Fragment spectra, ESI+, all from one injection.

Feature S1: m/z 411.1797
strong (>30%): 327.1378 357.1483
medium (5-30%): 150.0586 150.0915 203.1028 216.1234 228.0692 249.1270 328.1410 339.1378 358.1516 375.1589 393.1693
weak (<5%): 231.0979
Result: Fragments: 357.1483 C16H25N2O5S+, 327.1378 C15H23N2O4S+. Ion formula probably C16H31N2O8S+. Elutes at 37 s.

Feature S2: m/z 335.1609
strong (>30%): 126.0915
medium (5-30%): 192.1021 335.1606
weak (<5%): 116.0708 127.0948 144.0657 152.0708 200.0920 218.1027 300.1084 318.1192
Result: Formula candidates: C17H23N2O5+ (score 0.72, explains 82%). Low-mass fragments fit 126.0915 C7H12NO+. Elutes at 42 s.

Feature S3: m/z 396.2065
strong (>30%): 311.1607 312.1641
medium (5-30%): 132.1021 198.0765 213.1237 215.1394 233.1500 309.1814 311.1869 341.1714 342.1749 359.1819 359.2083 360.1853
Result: Neutral losses: 3 H2O to 342.1749. Low-mass fragments fit 132.1021 C6H14NO2+. Elutes at 44 s.

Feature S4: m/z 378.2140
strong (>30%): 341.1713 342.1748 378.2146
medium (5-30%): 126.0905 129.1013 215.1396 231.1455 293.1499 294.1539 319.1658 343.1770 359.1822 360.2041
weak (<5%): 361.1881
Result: Ion formula probably C18H28N5O4+. This scan alone may not settle the call. Much of the strong signal is not assigned to this ion. Elutes at 51 s.

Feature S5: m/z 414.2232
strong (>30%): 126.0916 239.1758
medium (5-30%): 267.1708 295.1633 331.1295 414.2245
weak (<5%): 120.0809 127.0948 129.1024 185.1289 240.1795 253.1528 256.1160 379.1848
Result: Formula candidates: C19H32N3O7+ (score 0.22, explains 76%). Low-mass fragments fit 126.0916 C7H12NO+. Elutes at 71 s.

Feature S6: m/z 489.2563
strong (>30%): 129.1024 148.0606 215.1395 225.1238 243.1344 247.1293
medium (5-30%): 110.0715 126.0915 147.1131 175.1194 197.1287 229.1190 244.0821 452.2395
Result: Formula candidates: C21H37N4O9+ (score 0.43, explains 96%). Low-mass fragments fit 148.0606 C5H10NO4+, 147.1131 C6H15N2O2+, 126.0915 C7H12NO+, 110.0715 C5H8N3+. Elutes at 84 s.

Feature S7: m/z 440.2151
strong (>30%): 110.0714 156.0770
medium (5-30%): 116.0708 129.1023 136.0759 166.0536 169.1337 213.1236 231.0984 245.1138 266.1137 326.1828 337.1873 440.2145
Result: Fragment formulas: 337.1873 C16H25N4O4+, 326.1828 C14H24N5O4+, 156.0770 C6H10N3O2+, 110.0714 C5H8N3+. C19H30N5O7+; most likely C19H29N5O7 as [M+H]+. No structure assigned. Elutes at 89 s.

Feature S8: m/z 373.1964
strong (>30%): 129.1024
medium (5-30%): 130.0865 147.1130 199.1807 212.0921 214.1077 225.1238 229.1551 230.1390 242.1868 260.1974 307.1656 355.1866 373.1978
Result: Main product ions: 212.0921 C10H14NO4+, 147.1130 C6H15N2O2+. C17H29N2O7+; most likely C17H28N2O7 as [M+H]+. No structure assigned. Class: Carboxylic acids and derivatives. Elutes at 91 s.

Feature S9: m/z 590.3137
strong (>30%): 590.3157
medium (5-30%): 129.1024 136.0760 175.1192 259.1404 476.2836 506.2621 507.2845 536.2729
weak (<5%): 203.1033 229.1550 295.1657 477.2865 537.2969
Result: Low-mass fragments fit 136.0760 C8H10NO+. Commonly read as 136.0760 (tyrosine immonium), though other structures fit. Elutes at 104 s.

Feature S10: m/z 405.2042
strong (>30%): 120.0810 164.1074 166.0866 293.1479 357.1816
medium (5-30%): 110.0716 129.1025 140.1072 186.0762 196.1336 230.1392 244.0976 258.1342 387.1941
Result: Fragment formulas: 357.1816 C20H25N2O4+, 166.0866 C9H12NO2+, 164.1074 C10H14NO+. C21H29N2O6+; most likely C21H28N2O6 as [M+H]+. No structure assigned. Elutes at 152 s.

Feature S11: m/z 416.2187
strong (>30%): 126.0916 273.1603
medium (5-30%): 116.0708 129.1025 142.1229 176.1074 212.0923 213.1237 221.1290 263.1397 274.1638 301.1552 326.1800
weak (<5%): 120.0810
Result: Formula candidates: C22H30N3O5+ (score 0.48, explains 89%). Low-mass fragments fit 142.1229 C8H16NO+, 126.0916 C7H12NO+, 116.0708 C5H10NO2+. Elutes at 168 s.

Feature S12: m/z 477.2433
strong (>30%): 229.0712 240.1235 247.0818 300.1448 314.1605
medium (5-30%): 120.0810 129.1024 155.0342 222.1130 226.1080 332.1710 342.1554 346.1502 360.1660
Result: Low-mass fragments fit 155.0342 C7H7O4+. Elutes at 178 s.

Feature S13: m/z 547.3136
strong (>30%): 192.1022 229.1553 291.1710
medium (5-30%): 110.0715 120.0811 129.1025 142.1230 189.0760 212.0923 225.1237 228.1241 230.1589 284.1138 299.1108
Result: Ion formula probably C28H43N4O7+. This spectrum alone may not be enough to confirm it. Elutes at 186 s.

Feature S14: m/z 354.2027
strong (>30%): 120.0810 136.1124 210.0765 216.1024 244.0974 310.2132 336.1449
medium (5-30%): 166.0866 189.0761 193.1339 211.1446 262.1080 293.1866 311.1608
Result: Formula candidates: C17H28N3O5+ (score 0.38, explains 85%). Neutral losses: CO2 to 310.2132. Low-mass fragments fit 166.0866 C9H12NO2+, 136.1124 C9H14N+. Elutes at 191 s.

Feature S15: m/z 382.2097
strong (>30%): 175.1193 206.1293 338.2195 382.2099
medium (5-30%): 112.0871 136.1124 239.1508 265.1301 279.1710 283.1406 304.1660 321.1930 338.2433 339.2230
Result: Neutral losses: CO2 to 338.2195. Low-mass fragments fit 136.1124 C9H14N+, 112.0871 C5H10N3+. Elutes at 195 s.

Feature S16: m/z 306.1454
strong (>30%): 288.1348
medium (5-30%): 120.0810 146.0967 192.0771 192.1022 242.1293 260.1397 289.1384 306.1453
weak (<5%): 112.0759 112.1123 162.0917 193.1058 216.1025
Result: C15H20N3O4+; most likely C15H19N3O4 as [M+H]+. No structure assigned. Elutes at 199 s.
Candidates for C15H19N3O4 [M+H]+, with the chance of each: Abunidazole, Cn1c([N+](=O)[O-])cnc1C(O)c1cc(C(C)(C)C)ccc1O 19%; something else 81%

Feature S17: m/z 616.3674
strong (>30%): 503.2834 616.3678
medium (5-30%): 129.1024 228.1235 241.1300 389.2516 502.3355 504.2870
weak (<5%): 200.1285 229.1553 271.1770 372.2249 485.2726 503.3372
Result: Unknown. Elutes at 205 s.

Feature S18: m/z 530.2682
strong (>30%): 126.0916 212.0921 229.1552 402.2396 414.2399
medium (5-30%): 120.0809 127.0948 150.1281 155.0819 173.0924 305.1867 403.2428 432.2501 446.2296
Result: Formula candidates: C28H40N3O5S+ (score 0.20, explains 89%). Low-mass fragments fit 173.0924 C7H13N2O3+, 155.0819 C7H11N2O2+, 150.1281 C10H16N+, 126.0916 C7H12NO+. Elutes at 207 s.

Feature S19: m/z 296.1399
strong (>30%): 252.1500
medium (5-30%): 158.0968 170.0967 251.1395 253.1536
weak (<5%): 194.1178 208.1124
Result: Fragments: 252.1500 C16H18N3+, 170.0967 C12H12N+, 158.0968 C11H12N+. Ion formula probably C17H18N3O2+. Elutes at 209 s.

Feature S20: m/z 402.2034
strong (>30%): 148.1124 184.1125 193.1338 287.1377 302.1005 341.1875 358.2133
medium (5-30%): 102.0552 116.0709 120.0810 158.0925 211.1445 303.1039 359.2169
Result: Neutral losses: CO2 to 358.2133. Low-mass fragments fit 158.0925 C6H12N3O2+, 148.1124 C10H14N+, 116.0709 C5H10NO2+, 102.0552 C4H8NO2+. Elutes at 226 s.

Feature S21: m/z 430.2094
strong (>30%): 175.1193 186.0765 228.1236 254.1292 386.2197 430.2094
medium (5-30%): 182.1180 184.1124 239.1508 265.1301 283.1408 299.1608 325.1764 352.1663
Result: Neutral losses: CO2 to 386.2197. Elutes at 228 s.

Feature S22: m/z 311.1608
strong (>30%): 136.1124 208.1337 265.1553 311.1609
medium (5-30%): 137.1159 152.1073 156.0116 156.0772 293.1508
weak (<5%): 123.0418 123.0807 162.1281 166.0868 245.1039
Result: Fragment formulas: 293.1508 C15H21N2O4+, 265.1553 C14H21N2O3+, 208.1337 C12H18NO2+, 136.1124 C9H14N+. Ion formula probably C15H23N2O5+. Elutes at 241 s.

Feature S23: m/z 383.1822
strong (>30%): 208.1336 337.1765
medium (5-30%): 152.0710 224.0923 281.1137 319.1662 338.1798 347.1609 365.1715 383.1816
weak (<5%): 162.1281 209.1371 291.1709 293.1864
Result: Formula candidates: C18H27N2O7+ (score 0.84, explains 85%). Top candidate: [M+H]+ of C18H26N2O7. If C18H27N2O7+: assigned ions: 365.1715 C18H25N2O6+, 337.1765 C17H25N2O5+, 319.1662 C17H23N2O4+, 281.1137 C13H17N2O5+, 208.1336 C12H18NO2+, 152.0710 C8H10NO2+. Neutral losses: CH2O2 to 337.1765. Elutes at 246 s.

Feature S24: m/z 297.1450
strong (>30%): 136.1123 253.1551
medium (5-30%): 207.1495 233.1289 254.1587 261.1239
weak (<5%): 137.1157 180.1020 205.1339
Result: Formula candidates: C14H21N2O5+ (score 0.76, explains 82%). Top candidate: [M+H]+ of C14H20N2O5. If C14H21N2O5+: main product ions: 261.1239 C14H17N2O3+, 253.1551 C13H21N2O3+, 233.1289 C13H17N2O2+, 207.1495 C12H19N2O+, 136.1123 C9H14N+. Neutral losses: CO2 to 253.1551, CH2O2 + H2O to 233.1289. Elutes at 252 s.

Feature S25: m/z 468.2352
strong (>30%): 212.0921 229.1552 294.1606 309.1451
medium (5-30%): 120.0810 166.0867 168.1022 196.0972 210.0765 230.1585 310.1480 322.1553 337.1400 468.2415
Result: Low-mass fragments fit 166.0867 C9H12NO2+. Elutes at 273 s.

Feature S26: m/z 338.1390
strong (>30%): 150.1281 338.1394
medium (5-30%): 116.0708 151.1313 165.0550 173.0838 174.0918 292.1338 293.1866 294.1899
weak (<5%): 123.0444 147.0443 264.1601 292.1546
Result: Fragment formulas: 292.1338 C19H18NO2+, 174.0918 C11H12NO+. Ion formula probably C20H20NO4+. Elutes at 283 s.

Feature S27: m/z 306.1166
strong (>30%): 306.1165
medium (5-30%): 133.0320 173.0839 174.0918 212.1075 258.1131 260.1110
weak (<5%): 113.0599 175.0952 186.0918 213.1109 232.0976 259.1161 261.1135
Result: Assigned ions: 212.1075 C14H14NO+, 174.0918 C11H12NO+, 133.0320 C5H9O2S+. C16H20NO3S+; most likely C16H19NO3S as [M+H]+. No structure assigned. Class: Carboxylic acids and derivatives. Elutes at 317 s.

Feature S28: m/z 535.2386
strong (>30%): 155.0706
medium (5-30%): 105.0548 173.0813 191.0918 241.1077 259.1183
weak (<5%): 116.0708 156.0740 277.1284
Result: Assigned ions: 259.1183 C12H19O6+, 191.0918 C8H15O5+, 173.0813 C8H13O4+, 155.0706 C8H11O3+. [M+H]+ of C24H38O13, probably CC(O)CC(=O)OC(C)CC(=O)OC(C)CC(=O)OC(C)CC(=O)OC(C)CC(=O)OC(C)CC(=O)O. Class: Carboxylic acids and derivatives. Elutes at 318 s.
Candidates for C24H38O13 [M+H]+, with the chance of each: CC(O)CC(=O)OC(C)CC(=O)OC(C)CC(=O)OC(C)CC(=O)OC(C)CC(=O)OC(C)CC(=O)O 70%; something else 30%

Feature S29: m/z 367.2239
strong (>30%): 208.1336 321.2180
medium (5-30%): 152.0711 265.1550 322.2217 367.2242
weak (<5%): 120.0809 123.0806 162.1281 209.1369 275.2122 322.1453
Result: Assigned ions: 321.2180 C18H29N2O3+, 208.1336 C12H18NO2+, 152.0711 C8H10NO2+. C19H31N2O5+; most likely C19H30N2O5 as [M+H]+. No structure assigned. Class: Carboxylic acids and derivatives. Elutes at 323 s.

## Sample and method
Species: Bacillus sp. YR335
MS platform: Q Exactive
Medium: R2A
Extract: methanol-water (1:1)
Strain: Bacillus sp. YR335
Method: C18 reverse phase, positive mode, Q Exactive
Material: culture supernatant
Data set: Populus trees 153 microbial isolates
Keywords: Populus tree, Plant-microbiome
Repository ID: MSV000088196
